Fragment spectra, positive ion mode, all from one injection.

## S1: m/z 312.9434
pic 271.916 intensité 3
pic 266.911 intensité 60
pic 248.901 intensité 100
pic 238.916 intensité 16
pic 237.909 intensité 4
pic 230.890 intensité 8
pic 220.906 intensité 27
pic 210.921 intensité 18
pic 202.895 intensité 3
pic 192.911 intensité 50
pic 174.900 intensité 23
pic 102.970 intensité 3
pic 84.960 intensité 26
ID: Likely inorganic or metal-containing ion. RT = 471 s

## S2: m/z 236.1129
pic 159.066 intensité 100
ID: Tentatively triacetin, CC(=O)OCC(COC(C)=O)OC(C)=O (C9H14O6, [M+NH4]+). RT = 475 s.
Candidates for C9H14O6 [M+NH4]+, with the chance of each: triacetin, CC(=O)OCC(COC(C)=O)OC(C)=O, p=0.61; not listed, p=0.39
Assigned peaks: 159.066 C7H11O4+ (loss of C2H7NO2)

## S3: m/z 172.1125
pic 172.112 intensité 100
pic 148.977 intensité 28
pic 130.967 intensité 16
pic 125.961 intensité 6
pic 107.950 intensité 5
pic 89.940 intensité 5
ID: Likely inorganic or metal-containing ion. RT = 485 s

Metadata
Listed for the study as a whole: Pseudomonas, Bacillus
Acquired on: Q Exactive
Medium: LB agar
Time: 48 h
Project: Pseud Bac timecourse 2
Accession: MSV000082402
